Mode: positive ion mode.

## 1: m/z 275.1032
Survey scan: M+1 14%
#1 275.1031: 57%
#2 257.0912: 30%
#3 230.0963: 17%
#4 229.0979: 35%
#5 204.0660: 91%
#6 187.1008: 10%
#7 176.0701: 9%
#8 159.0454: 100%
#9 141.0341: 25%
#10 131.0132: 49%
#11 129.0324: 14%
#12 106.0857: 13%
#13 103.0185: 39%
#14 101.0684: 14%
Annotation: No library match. No confident formula. Neutral losses: CH2O2 to 229.0979. Small ions: 106.0857 C4H12NO2+. RT 824 s. Collision energy 20.

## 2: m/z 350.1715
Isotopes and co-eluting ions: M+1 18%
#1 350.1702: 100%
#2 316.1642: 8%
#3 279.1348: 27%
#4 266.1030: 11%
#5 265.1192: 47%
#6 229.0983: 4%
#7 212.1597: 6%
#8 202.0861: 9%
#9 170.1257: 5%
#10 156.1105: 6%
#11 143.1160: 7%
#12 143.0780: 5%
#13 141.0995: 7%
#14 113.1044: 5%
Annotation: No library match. No confident formula. RT 824 s. Collision energy 26.

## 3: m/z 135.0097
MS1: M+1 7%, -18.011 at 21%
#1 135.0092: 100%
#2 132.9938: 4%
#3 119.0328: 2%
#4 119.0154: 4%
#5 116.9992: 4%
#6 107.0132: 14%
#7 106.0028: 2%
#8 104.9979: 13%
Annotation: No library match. No confident formula. Neutral losses: H2O to 116.9992. RT 826 s. Collision energy 8.

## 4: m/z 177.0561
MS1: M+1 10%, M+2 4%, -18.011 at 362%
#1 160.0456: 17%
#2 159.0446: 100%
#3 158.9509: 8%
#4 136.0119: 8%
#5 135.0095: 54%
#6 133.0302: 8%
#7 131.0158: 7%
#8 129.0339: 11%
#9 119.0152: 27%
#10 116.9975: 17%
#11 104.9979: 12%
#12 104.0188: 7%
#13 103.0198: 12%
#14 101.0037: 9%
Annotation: Reads as aluminium adduct ion (AlC5H12NO4+). Confidence 0.73. RT 826 s. Collision energy 11.7.

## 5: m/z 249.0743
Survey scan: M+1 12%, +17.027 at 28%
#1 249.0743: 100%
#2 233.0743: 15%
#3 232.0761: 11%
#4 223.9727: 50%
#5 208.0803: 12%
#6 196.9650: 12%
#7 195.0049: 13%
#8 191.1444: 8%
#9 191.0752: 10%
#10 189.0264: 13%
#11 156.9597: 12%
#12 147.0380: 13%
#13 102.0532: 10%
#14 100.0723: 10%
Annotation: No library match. No confident formula. RT 827 s. Collision energy 17.

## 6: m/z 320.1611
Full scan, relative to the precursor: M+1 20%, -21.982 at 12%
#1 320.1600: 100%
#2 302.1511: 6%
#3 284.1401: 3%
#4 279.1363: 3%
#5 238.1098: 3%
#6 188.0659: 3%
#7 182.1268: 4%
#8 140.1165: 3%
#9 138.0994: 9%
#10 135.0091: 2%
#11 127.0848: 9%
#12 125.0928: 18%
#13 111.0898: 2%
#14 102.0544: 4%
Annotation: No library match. No confident formula. Neutral losses: H2O to 302.1511, 2 H2O to 284.1401. Small ions: 140.1165 C7H14N3+, 102.0544 C4H8NO2+. RT 827 s. Collision energy 23.

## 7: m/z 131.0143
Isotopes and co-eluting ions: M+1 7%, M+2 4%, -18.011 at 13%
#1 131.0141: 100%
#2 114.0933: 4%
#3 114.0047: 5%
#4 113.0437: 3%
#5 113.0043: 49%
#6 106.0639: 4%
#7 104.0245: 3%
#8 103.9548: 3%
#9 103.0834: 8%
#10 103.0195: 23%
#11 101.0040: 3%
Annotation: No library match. No confident formula. Neutral losses: H2O to 113.0043, CO to 103.0195. RT 828 s. Collision energy 8.

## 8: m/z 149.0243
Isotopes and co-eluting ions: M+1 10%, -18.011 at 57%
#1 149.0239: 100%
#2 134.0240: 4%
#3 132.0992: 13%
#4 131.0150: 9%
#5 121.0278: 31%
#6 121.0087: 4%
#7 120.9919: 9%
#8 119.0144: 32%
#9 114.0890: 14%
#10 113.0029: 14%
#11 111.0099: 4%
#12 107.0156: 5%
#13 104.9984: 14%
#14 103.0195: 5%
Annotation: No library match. No confident formula. Neutral losses: C2H4 to 120.9919, CH2O to 119.0144, 2 H2O to 113.0029, CH2O2 to 103.0195. RT 830 s. Collision energy 9.

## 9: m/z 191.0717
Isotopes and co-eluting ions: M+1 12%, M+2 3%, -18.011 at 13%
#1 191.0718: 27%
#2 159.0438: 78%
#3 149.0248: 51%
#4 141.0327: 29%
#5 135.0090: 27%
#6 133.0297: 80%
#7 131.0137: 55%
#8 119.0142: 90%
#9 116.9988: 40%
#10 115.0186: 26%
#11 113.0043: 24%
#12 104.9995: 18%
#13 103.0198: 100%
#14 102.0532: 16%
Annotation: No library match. No confident formula. Neutral losses: C3H6 to 149.0248, C4H8 to 135.0090. RT 830 s. Collision energy 13.

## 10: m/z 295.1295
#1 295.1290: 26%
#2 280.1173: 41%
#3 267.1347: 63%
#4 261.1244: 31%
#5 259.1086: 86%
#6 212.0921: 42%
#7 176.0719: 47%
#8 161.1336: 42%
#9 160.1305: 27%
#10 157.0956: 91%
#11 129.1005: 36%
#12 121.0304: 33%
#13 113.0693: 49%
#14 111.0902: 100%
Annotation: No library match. Candidate ion formulas, none certain: C11H23N2O5S+ (59% of fragment height). The first would be C11H22N2O5S as [M+H]+. Under C11H23N2O5S+: fragment formulas: 267.1347 C10H23N2O4S+, 259.1086 C11H19N2O3S+, 212.0921 C7H18NO4S+, 176.0719 C7H14NO2S+, 161.1336 C9H21S+, 157.0956 C7H13N2O2+, 129.1005 C6H13N2O+, 121.0304 C4H9O2S+, 113.0693 C5H9N2O+, 111.0902 C6H11N2+. Neutral losses: CO to 267.1347, 2 H2O to 259.1086. RT 830 s. Collision energy 21.

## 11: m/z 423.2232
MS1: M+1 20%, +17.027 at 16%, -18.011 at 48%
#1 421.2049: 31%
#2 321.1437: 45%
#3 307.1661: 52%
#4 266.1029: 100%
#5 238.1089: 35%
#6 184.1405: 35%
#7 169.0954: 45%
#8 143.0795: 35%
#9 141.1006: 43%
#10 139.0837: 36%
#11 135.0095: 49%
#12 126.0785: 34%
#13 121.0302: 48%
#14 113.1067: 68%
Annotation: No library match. No confident formula. Small ions: 169.0954 C8H13N2O2+, 141.1006 C7H13N2O+, 113.1067 C6H13N2+. RT 831 s. Collision energy 31.

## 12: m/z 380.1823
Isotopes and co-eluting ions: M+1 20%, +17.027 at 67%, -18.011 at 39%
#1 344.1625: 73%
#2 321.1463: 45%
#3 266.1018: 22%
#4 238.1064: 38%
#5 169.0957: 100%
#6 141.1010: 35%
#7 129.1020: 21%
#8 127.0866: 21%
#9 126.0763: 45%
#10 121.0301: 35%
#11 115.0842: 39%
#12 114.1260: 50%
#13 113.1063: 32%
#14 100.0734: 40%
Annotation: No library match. No confident formula. Small ions: 169.0957 C8H13N2O2+, 141.1010 C7H13N2O+, 113.1063 C6H13N2+. RT 832 s. Collision energy 28.

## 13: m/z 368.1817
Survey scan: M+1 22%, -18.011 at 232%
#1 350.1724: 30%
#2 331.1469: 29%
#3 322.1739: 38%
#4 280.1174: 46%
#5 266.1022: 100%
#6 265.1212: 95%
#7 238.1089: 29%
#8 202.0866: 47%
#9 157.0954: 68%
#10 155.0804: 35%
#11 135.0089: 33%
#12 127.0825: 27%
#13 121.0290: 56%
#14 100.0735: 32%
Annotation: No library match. No confident formula. Small ions: 157.0954 C7H13N2O2+, 155.0804 C7H11N2O2+. RT 832 s. Collision energy 27.

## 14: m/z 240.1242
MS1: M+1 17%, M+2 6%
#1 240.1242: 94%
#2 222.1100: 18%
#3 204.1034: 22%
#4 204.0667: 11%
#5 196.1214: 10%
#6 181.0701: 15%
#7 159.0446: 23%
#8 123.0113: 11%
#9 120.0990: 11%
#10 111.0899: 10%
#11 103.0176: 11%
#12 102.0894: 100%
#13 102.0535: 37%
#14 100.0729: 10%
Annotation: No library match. No confident formula. Neutral losses: 2 H2O to 204.1034. RT 832 s. Collision energy 17.

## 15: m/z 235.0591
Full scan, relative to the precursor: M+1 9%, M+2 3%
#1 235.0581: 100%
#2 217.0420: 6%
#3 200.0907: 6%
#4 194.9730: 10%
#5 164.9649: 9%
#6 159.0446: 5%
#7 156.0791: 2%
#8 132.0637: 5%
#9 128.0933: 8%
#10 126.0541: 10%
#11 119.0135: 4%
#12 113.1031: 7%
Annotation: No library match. No confident formula. Small ions: 156.0791 C11H10N+, 126.0541 C6H8NO2+. RT 834 s. Collision energy 16.

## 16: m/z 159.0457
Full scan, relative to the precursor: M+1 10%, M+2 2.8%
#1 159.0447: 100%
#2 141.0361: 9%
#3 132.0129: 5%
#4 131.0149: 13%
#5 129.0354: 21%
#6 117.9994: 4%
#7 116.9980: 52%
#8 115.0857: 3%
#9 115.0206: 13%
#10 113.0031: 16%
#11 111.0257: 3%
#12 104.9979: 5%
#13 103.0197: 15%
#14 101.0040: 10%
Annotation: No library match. No confident formula. Neutral losses: C2H4 to 131.0149, CH2O to 129.0354, C3H6 to 116.9980, C2H6O to 113.0031. RT 834 s. Collision energy 10.

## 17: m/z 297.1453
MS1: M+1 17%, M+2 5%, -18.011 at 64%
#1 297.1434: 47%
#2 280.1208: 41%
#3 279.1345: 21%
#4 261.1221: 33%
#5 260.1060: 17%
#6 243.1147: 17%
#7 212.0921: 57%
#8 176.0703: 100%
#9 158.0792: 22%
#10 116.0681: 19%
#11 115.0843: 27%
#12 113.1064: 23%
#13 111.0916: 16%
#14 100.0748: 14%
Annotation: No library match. No confident formula. Neutral losses: H2O to 279.1345, 3 H2O to 243.1147. Small ions: 113.1064 C6H13N2+, 100.0748 C5H10NO+. RT 834 s. Collision energy 21.

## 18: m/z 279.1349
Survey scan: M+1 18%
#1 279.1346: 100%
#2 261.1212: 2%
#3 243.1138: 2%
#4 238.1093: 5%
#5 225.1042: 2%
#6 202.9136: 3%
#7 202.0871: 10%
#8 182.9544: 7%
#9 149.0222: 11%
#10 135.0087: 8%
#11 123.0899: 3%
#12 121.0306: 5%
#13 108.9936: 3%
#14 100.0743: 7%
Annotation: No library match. No confident formula. Neutral losses: 2 H2O to 243.1138, 3 H2O to 225.1042. Small ions: 100.0743 C5H10NO+. RT 835 s. Collision energy 20.

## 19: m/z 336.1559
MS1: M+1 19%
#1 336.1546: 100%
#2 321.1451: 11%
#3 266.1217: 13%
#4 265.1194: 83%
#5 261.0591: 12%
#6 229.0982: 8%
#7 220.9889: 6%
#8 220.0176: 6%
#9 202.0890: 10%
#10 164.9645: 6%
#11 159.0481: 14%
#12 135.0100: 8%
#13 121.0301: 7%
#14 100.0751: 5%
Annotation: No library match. Candidate ion formulas, none certain: C21H22NO3+ (29% of fragment height). Small ions: 100.0751 C5H10NO+. RT 835 s. Collision energy 24.

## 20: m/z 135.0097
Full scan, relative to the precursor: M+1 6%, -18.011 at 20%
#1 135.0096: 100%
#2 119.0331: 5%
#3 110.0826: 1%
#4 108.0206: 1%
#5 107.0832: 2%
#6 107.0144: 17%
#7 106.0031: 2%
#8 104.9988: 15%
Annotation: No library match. No confident formula. Neutral losses: CO to 107.0144, CH2O to 104.9988. RT 837 s. Collision energy 8.

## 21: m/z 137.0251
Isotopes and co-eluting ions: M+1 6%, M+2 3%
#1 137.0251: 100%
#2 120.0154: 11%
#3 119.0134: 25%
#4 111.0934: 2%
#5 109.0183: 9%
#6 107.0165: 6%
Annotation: Best ion formula, uncertain: C4H9O3S+. A better scan would help confirm this. RT 837 s. Collision energy 8.5.

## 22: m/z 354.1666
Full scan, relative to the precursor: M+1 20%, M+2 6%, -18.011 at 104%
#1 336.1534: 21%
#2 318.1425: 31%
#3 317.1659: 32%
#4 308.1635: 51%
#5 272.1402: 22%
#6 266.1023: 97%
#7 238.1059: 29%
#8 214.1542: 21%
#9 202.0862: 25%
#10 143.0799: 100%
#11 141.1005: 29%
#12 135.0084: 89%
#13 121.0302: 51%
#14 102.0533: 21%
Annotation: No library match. No confident formula. Small ions: 143.0799 C6H11N2O2+, 141.1005 C7H13N2O+. RT 838 s. Collision energy 26.

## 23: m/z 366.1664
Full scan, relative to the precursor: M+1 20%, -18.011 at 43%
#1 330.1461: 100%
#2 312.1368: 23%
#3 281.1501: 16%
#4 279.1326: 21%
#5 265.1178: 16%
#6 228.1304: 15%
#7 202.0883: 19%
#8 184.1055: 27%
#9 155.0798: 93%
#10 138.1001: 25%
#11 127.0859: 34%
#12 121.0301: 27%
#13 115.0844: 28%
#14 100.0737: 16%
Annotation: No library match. No confident formula. Neutral losses: 2 H2O to 330.1461. Small ions: 155.0798 C7H11N2O2+, 127.0859 C6H11N2O+. RT 839 s. Collision energy 27.

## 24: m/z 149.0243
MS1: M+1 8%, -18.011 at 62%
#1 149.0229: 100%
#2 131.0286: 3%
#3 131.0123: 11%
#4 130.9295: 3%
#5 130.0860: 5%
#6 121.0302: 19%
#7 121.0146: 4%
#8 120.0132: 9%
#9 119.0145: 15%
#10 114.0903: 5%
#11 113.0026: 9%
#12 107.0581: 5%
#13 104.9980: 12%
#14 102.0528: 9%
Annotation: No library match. No confident formula. Neutral losses: CO to 121.0302, CH2O to 119.0145, 2 H2O to 113.0026. RT 841 s. Collision energy 9.

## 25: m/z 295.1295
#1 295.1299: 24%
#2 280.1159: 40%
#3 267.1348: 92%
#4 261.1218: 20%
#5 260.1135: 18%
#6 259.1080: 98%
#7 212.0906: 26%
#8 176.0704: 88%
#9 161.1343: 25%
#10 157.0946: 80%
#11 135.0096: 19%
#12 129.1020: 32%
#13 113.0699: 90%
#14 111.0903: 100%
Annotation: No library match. Candidate ion formulas, none certain: C11H23N2O5S+ (41% of fragment height). Neutral losses: CO to 267.1348, 2 H2O to 259.1080. Small ions: 113.0699 C5H9N2O+, 111.0903 C6H11N2+. RT 841 s. Collision energy 21.

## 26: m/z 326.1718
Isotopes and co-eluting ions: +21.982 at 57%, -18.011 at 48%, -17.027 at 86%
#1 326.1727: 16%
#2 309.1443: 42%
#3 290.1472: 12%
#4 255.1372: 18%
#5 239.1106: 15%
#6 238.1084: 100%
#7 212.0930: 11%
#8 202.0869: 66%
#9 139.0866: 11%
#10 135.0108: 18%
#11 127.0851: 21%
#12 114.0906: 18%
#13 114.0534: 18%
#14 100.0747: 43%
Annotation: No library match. No confident formula. Neutral losses: NH3 to 309.1443. Small ions: 127.0851 C6H11N2O+, 114.0906 C6H12NO+, 100.0747 C5H10NO+. RT 842 s. Collision energy 24.

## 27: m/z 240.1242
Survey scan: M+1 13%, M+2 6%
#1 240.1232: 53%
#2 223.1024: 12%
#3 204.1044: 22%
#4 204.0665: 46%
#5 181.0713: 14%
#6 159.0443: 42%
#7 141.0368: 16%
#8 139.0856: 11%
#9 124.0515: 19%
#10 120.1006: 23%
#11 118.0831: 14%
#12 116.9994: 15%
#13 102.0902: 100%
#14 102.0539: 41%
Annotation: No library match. No confident formula. Small ions: 120.1006 C5H14NO2+, 102.0902 C5H12NO+. RT 843 s. Collision energy 17.

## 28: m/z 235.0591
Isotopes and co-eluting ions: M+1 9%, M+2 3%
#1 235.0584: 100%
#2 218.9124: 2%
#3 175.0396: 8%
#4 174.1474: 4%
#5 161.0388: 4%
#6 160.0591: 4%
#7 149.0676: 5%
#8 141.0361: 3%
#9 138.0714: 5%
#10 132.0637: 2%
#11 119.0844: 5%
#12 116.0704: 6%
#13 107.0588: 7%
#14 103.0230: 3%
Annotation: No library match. No confident formula. Small ions: 160.0591 C6H10NO4+. RT 845 s. Collision energy 16.

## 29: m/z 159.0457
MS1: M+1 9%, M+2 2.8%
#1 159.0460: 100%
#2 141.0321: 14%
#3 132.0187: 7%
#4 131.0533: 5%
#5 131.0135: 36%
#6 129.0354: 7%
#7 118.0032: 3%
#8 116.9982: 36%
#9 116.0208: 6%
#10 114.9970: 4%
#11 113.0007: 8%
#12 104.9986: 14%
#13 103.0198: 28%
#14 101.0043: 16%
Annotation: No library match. No confident formula. Neutral losses: C2H4 to 131.0135, CH2O to 129.0354, C3H6 to 116.9982. RT 845 s. Collision energy 10.

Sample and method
Sample origin: Homo sapiens
Mass spectrometer: Agilent 6550 QTOF
Material: follicular fluid
Method: HILIC positive mode
Run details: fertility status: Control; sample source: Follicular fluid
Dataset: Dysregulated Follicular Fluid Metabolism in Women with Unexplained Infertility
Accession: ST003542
